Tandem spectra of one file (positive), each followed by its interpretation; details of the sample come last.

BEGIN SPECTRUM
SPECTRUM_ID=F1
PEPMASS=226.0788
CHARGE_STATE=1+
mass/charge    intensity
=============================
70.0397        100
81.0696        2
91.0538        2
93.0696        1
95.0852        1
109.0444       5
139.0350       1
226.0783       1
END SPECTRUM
[M+H]+ of C10H9F2N3O; a weak lead is 1-(2,4-difluorophenyl)-2-(1,2,4-triazol-1-yl)ethanol, OC(Cn1cncn1)c1ccc(F)cc1F or something close to it. This scan alone may not settle the call. Confidence 0.50. Retention time: 1.1 min. Energy setting: 35.
Fragment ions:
- 109.0444 = C7H6F+
- 226.0783 = C10H10F2N3O+ precursor
Possible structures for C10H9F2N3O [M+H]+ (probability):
- 0.33 1-(2,4-difluorophenyl)-2-(1,2,4-triazol-1-yl)ethanol, OC(Cn1cncn1)c1ccc(F)cc1F
- 0.67 not listed

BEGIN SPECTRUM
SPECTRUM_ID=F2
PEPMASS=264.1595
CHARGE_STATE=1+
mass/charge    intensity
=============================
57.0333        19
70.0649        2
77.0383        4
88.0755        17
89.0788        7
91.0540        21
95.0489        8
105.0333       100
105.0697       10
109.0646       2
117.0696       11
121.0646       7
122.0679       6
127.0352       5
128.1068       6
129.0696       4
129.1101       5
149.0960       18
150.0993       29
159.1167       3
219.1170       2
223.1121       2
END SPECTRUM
Ion C15H22NO3+, likely [M+H]+ of C15H21NO3; structure open. Confidence 0.73. Retention time: 1.1 min. Energy setting: 35.
Fragment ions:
- 57.0333 = C3H5O+
- 77.0383 = C6H5+
- 88.0755 = C4H10NO+
- 91.0540 = C7H7+
- 95.0489 = C6H7O+
- 105.0333 = C7H5O+
- 105.0697 = C8H9+
- 117.0696 = C9H9+
- 121.0646 = C8H9O+
- 128.1068 = C7H14NO+
- 149.0960 = C10H13O+

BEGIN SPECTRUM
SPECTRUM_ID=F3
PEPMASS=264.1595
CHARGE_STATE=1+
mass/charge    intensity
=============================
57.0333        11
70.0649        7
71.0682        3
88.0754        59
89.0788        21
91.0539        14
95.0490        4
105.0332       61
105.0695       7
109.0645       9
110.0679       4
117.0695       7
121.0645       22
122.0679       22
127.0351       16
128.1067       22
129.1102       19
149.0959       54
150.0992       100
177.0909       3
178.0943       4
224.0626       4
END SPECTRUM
Ion C15H22NO3+, likely [M+H]+ of C15H21NO3; structure open. Confidence 0.73. Retention time: 1.2 min. Energy setting: 35.
Fragment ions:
- 57.0333 = C3H5O+
- 70.0649 = C4H8N+
- 88.0754 = C4H10NO+
- 91.0539 = C7H7+
- 95.0490 = C6H7O+
- 105.0332 = C7H5O+
- 105.0695 = C8H9+
- 109.0645 = C7H9O+
- 117.0695 = C9H9+
- 121.0645 = C8H9O+
- 128.1067 = C7H14NO+
- 149.0959 = C10H13O+

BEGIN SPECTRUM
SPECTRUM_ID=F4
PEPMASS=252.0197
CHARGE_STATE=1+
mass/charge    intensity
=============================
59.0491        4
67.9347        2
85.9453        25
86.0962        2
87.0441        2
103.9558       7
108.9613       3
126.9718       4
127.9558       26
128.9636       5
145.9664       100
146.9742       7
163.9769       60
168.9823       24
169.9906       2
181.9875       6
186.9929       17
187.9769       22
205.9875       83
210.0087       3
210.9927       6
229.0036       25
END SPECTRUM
Reads as inorganic or metal-containing ion. Confidence 0.80. Retention time: 1.2 min. Energy setting: 35.

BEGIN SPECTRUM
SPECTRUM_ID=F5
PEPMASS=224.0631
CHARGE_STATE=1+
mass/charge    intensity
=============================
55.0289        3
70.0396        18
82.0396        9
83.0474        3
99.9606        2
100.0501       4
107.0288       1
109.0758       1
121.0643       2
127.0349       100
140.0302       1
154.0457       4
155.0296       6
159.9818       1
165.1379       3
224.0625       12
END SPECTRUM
[M+H]+ of C10H7F2N3O; a weak lead is 1-(2,4-difluorophenyl)-2-(1,2,4-triazol-1-yl)ethanone, O=C(Cn1cncn1)c1ccc(F)cc1F or something close to it. Confidence 0.52. Retention time: 1.2 min. Energy setting: 35.
Fragment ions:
- 82.0396 = C3H4N3+
- 100.0501 = C3H6N3O+
- 127.0349 = C7H5F2+
- 154.0457 = C8H6F2N+
- 155.0296 = C8H5F2O+
- 224.0625 = C10H8F2N3O+ precursor
Possible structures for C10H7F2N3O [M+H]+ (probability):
- 0.31 1-(2,4-difluorophenyl)-2-(1,2,4-triazol-1-yl)ethanone, O=C(Cn1cncn1)c1ccc(F)cc1F
- 0.10 1-(2,5-difluorophenyl)-2-(1,2,4-triazol-1-yl)ethanone, O=C(Cn1cncn1)c1cc(F)ccc1F
- 0.59 not listed

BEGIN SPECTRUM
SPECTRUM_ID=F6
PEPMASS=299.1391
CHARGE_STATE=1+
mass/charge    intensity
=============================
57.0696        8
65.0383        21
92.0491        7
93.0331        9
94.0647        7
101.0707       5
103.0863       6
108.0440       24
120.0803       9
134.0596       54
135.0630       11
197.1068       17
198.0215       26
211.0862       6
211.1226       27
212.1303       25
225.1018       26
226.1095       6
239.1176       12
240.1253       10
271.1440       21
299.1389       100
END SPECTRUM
Ion C17H19N2O3+, likely [M+H]+ of C17H18N2O3; structure open. Confidence 0.71. Retention time: 1.2 min. Energy setting: 35.
Fragment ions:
- 57.0696 = C4H9+
- 65.0383 = C5H5+
- 92.0491 = C6H6N+
- 93.0331 = C6H5O+
- 94.0647 = C6H8N+
- 101.0707 = C4H9N2O+
- 103.0863 = C4H11N2O+
- 108.0440 = C6H6NO+
- 120.0803 = C8H10N+
- 134.0596 = C8H8NO+
- 197.1068 = C13H13N2+
- 211.0862 = C13H11N2O+
- 211.1226 = C14H15N2+
- 212.1303 = C14H16N2+•
- 225.1018 = C14H13N2O+
- 226.1095 = C14H14N2O+•
- 239.1176 = C15H15N2O+
- 240.1253 = C15H16N2O+•
- 271.1440 = C16H19N2O2+
- 299.1389 = C17H19N2O3+ precursor

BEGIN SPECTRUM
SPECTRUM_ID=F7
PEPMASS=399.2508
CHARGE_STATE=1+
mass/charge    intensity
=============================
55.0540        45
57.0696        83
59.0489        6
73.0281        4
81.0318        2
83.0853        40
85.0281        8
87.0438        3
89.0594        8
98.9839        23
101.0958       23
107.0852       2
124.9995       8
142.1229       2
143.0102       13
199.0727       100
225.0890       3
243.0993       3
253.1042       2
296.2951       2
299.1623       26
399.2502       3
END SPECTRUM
Tentatively Tri(butoxyethyl)phosphate, CCCCOCCOP(=O)(OCCOCCCC)OCCOCCCC (C18H39O7P, [M+H]+). Likely class: Organic phosphoric acids and derivatives. Confidence 0.54. Retention time: 1.2 min. Energy setting: 35.
Fragment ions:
- 55.0540 = C4H7+
- 57.0696 = C4H9+
- 59.0489 = C3H7O+
- 83.0853 = C6H11+
- 85.0281 = C4H5O2+
- 89.0594 = C4H9O2+
- 98.9839 = H4O4P+
- 101.0958 = C6H13O+
- 124.9995 = C2H6O4P+
- 143.0102 = C2H8O5P+
- 199.0727 = C6H16O5P+
- 399.2502 = C18H40O7P+ precursor
Possible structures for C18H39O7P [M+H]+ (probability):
- 0.54 Tri(butoxyethyl)phosphate, CCCCOCCOP(=O)(OCCOCCCC)OCCOCCCC
- 0.46 not listed

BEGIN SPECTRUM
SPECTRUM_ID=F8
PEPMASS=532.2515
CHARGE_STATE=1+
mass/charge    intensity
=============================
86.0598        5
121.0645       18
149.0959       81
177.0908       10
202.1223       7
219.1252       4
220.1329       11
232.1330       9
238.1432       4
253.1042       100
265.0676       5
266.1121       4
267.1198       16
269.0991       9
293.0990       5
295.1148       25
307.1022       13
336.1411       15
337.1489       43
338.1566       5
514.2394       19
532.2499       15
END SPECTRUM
Formula candidates: C26H39NNaO9+ (score 0.81, explains 100%). Top candidate: [M+Na]+ of C26H39NO9. If C26H39NNaO9+: assigned ions: 514.2394 C26H37NNaO8+, 338.1566 C15H25NNaO6+, 337.1489 C14H25O9+, 336.1411 C15H23NNaO6+, 307.1022 C12H19O9+, 295.1148 C13H20NaO6+, 293.0990 C13H18NaO6+, 269.0991 C11H18NaO6+, 267.1198 C12H20NaO5+, 265.0676 C11H14NaO6+, 253.1042 C11H18NaO5+, 238.1432 C13H20NO3+, 232.1330 C14H18NO2+, 220.1329 C13H18NO2+, 202.1223 C13H16NO+, 177.0908 C11H13O2+, 149.0959 C10H13O+, 121.0645 C8H9O+, 86.0598 C4H8NO+. Losses from the precursor: H2O to 514.2394. Retention time: 1.2 min. Energy setting: 35.

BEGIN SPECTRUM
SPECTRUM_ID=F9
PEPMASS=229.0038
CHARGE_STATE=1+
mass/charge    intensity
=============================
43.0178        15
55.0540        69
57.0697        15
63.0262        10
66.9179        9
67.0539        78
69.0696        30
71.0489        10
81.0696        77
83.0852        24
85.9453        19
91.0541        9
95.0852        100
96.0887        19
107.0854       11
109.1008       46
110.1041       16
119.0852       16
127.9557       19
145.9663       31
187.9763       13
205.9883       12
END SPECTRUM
Unassigned. Retention time: 1.2 min. Energy setting: 35.

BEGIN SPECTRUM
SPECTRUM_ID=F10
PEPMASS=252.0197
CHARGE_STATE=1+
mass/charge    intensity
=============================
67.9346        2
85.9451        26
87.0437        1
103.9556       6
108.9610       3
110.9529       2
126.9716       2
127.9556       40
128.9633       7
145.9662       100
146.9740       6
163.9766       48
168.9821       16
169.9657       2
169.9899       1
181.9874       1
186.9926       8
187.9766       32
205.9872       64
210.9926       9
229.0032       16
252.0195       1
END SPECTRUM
Reads as inorganic or metal-containing ion. Confidence 0.80. Retention time: 1.3 min. Energy setting: 35.

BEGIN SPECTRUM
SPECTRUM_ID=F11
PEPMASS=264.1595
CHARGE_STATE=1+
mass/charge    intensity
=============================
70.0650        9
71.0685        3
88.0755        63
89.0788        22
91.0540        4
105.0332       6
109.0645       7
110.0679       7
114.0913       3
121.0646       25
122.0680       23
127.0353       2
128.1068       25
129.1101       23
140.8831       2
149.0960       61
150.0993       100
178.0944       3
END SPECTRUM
Ion C15H22NO3+, likely [M+H]+ of C15H21NO3; structure open. Confidence 0.96. Retention time: 1.3 min. Energy setting: 35.
Fragment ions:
- 70.0650 = C4H8N+
- 88.0755 = C4H10NO+
- 91.0540 = C7H7+
- 105.0332 = C7H5O+
- 109.0645 = C7H9O+
- 121.0646 = C8H9O+
- 128.1068 = C7H14NO+
- 149.0960 = C10H13O+
Possible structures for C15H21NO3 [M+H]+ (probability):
- 0.27 1-(4-methoxyphenyl)-2-methyl-2-morpholin-4-ylpropan-1-one, COc1ccc(C(=O)C(C)(C)N2CCOCC2)cc1
- 0.05 1-(3-methoxyphenyl)-2-methyl-2-morpholin-4-ylpropan-1-one, COc1cccc(C(=O)C(C)(C)N2CCOCC2)c1
- 0.04 2-(4-methoxyphenyl)-2-methyl-1-morpholin-4-ylpropan-1-one, COc1ccc(C(C)(C)C(=O)N2CCOCC2)cc1
- 0.64 not listed

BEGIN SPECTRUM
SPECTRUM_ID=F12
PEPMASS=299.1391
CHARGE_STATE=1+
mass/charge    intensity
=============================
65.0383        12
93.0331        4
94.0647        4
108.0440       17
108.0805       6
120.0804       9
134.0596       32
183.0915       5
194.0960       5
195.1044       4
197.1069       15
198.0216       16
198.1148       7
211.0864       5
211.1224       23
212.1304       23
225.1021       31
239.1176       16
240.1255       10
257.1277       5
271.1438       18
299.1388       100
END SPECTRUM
Ion C17H19N2O3+, likely [M+H]+ of C17H18N2O3; structure open. Confidence 0.72. Retention time: 1.3 min. Energy setting: 35.
Fragment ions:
- 65.0383 = C5H5+
- 93.0331 = C6H5O+
- 94.0647 = C6H8N+
- 108.0440 = C6H6NO+
- 108.0805 = C7H10N+
- 120.0804 = C8H10N+
- 134.0596 = C8H8NO+
- 183.0915 = C12H11N2+
- 194.0960 = C14H12N+
- 195.1044 = C14H13N+•
- 197.1069 = C13H13N2+
- 198.1148 = C13H14N2+•
- 211.0864 = C13H11N2O+
- 211.1224 = C14H15N2+
- 212.1304 = C14H16N2+•
- 225.1021 = C14H13N2O+
- 239.1176 = C15H15N2O+
- 240.1255 = C15H16N2O+•
- 257.1277 = C15H17N2O2+
- 271.1438 = C16H19N2O2+
- 299.1388 = C17H19N2O3+ precursor

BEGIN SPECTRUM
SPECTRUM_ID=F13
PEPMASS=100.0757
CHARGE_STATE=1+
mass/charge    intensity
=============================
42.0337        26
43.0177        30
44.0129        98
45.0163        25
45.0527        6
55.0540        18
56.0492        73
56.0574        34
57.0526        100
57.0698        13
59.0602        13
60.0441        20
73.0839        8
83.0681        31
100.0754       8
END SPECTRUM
Ion formula C5H10NO+; adduct and structure open. Confidence 1.00. Retention time: 1.3 min. Energy setting: 35.
Fragment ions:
- 42.0337 = C2H4N+
- 43.0177 = C2H3O+
- 44.0129 = CH2NO+
- 55.0540 = C4H7+
- 56.0492 = C3H6N+
- 57.0698 = C4H9+
- 60.0441 = C2H6NO+
- 100.0754 = C5H10NO+ precursor

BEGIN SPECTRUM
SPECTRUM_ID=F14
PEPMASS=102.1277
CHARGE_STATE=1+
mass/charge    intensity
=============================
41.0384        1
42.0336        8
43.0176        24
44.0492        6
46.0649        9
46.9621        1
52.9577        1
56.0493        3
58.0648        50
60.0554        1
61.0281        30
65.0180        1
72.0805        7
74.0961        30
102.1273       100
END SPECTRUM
[M+H]+ of C6H15N; a weak lead is Triethylamine, CCN(CC)CC or something close to it. Confidence 0.51. Retention time: 1.3 min. Energy setting: 35.
Fragment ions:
- 44.0492 = C2H6N+
- 46.0649 = C2H8N+
- 58.0648 = C3H8N+
- 72.0805 = C4H10N+
- 74.0961 = C4H12N+
- 102.1273 = C6H16N+ precursor
Possible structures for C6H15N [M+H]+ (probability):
- 0.49 Triethylamine, CCN(CC)CC
- 0.51 not listed

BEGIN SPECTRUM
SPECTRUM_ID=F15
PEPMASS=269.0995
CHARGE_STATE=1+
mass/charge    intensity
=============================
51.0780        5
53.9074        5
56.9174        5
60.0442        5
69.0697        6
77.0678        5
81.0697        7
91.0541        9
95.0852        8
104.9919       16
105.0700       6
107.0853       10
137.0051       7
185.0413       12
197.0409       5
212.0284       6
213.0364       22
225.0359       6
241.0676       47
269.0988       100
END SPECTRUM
Likely 2,4-Diethyl-thioxanthen-9-one, CCc1cc(CC)c2sc3ccccc3c(=O)c2c1 or a close isomer (C17H16OS, [M+H]+). Confidence 0.88. Retention time: 1.3 min. Energy setting: 35.
Fragment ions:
- 69.0697 = C5H9+
- 81.0697 = C6H9+
- 91.0541 = C7H7+
- 95.0852 = C7H11+
- 105.0700 = C8H9+
- 107.0853 = C8H11+
- 137.0051 = C7H5OS+
- 185.0413 = C12H9S+
- 197.0409 = C13H9S+
- 212.0284 = C13H8OS+•
- 213.0364 = C13H9OS+
- 225.0359 = C14H9OS+
- 241.0676 = C15H13OS+
- 269.0988 = C17H17OS+ precursor
Possible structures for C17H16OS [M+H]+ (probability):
- 0.43 2,4-Diethyl-thioxanthen-9-one, CCc1cc(CC)c2sc3ccccc3c(=O)c2c1
- 0.57 not listed

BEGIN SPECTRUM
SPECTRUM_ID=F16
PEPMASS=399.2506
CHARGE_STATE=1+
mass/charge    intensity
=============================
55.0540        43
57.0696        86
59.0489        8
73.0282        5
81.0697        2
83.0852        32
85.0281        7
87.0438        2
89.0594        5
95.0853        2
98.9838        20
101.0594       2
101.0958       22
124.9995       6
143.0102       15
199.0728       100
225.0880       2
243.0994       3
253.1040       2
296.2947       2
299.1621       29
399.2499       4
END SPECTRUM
Tentatively Tri(butoxyethyl)phosphate, CCCCOCCOP(=O)(OCCOCCCC)OCCOCCCC (C18H39O7P, [M+H]+). Confidence 0.54. Retention time: 1.3 min. Energy setting: 35.
Fragment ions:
- 55.0540 = C4H7+
- 57.0696 = C4H9+
- 59.0489 = C3H7O+
- 73.0282 = C3H5O2+
- 83.0852 = C6H11+
- 85.0281 = C4H5O2+
- 89.0594 = C4H9O2+
- 98.9838 = H4O4P+
- 101.0958 = C6H13O+
- 124.9995 = C2H6O4P+
- 143.0102 = C2H8O5P+
- 199.0728 = C6H16O5P+
- 399.2499 = C18H40O7P+ precursor
Possible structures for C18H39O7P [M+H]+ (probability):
- 0.54 Tri(butoxyethyl)phosphate, CCCCOCCOP(=O)(OCCOCCCC)OCCOCCCC
- 0.46 not listed

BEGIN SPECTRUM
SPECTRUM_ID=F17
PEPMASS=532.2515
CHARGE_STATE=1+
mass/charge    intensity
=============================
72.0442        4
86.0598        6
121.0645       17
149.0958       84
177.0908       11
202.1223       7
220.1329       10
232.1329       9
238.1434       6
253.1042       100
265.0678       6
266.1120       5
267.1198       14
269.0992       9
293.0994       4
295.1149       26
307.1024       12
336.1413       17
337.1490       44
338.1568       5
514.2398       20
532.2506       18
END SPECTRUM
Formula candidates: C26H39NNaO9+ (score 0.81, explains 100%). Top candidate: [M+Na]+ of C26H39NO9. If C26H39NNaO9+: fragment formulas: 514.2398 C26H37NNaO8+, 338.1568 C15H25NNaO6+, 337.1490 C14H25O9+, 336.1413 C15H23NNaO6+, 295.1149 C13H20NaO6+, 293.0994 C13H18NaO6+, 269.0992 C11H18NaO6+, 267.1198 C12H20NaO5+, 265.0678 C11H14NaO6+, 253.1042 C11H18NaO5+, 238.1434 C13H20NO3+, 232.1329 C14H18NO2+, 220.1329 C13H18NO2+, 202.1223 C13H16NO+, 177.0908 C11H13O2+, 149.0958 C10H13O+, 121.0645 C8H9O+, 86.0598 C4H8NO+, 72.0442 C3H6NO+. Losses from the precursor: H2O to 514.2398. Retention time: 1.3 min. Energy setting: 35.

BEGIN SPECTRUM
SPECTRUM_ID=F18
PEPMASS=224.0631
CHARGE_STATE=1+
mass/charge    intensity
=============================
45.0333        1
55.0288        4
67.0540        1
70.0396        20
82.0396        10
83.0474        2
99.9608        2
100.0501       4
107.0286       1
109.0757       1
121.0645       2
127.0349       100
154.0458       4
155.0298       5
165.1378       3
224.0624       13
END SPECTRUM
[M+H]+ of C10H7F2N3O; a weak lead is 1-(2,4-difluorophenyl)-2-(1,2,4-triazol-1-yl)ethanone, O=C(Cn1cncn1)c1ccc(F)cc1F or something close to it. Confidence 0.52. Retention time: 1.3 min. Energy setting: 35.
Fragment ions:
- 55.0288 = C2H3N2+
- 82.0396 = C3H4N3+
- 127.0349 = C7H5F2+
- 154.0458 = C8H6F2N+
- 155.0298 = C8H5F2O+
- 224.0624 = C10H8F2N3O+ precursor
Possible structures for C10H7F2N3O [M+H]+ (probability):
- 0.31 1-(2,4-difluorophenyl)-2-(1,2,4-triazol-1-yl)ethanone, O=C(Cn1cncn1)c1ccc(F)cc1F
- 0.10 1-(2,5-difluorophenyl)-2-(1,2,4-triazol-1-yl)ethanone, O=C(Cn1cncn1)c1cc(F)ccc1F
- 0.59 not listed

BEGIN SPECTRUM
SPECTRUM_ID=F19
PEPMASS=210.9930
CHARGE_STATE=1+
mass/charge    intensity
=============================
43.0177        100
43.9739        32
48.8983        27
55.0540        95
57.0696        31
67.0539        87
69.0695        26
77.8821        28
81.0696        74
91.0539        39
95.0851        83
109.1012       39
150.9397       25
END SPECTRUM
Not annotated. Retention time: 1.3 min. Energy setting: 35.

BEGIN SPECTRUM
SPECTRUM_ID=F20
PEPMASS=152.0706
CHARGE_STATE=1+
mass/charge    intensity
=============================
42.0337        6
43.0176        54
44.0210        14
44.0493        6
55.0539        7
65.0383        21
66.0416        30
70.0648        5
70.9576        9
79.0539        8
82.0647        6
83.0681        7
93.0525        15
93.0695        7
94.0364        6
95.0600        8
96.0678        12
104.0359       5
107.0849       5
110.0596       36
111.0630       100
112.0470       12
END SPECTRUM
Ion formula C8H10NO2+; adduct and structure open. May be an in-source fragment. Some main peaks are unassigned, so the spectrum may be mixed. Retention time: 1.3 min. Energy setting: 35.

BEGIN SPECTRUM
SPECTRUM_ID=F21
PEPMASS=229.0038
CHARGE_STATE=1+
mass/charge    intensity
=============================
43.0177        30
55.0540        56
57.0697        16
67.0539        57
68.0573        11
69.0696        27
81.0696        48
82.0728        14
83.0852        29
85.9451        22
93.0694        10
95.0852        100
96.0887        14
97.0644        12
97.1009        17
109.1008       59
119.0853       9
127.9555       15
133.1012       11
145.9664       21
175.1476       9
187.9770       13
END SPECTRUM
Not annotated. Retention time: 1.3 min. Energy setting: 35.

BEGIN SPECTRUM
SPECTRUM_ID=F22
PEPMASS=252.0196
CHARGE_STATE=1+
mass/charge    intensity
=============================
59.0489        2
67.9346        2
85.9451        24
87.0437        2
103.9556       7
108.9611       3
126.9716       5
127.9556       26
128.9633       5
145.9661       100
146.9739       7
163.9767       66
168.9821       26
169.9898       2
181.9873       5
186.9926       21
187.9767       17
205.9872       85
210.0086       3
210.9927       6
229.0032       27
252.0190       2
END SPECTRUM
Reads as inorganic or metal-containing ion. Confidence 0.80. Retention time: 1.3 min. Energy setting: 35.

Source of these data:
Species: Homo sapiens
Mass spectrometer: Thermo Orbitrap Fusion Lumos Tribrid
Material: bone marrow serum
Time: day 28 after CAR T infusion
Treatment: CD19 CAR T cell therapy
Method: HILIC positive
Clinical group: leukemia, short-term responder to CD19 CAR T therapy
Run details: outcome: Short term responders
Title: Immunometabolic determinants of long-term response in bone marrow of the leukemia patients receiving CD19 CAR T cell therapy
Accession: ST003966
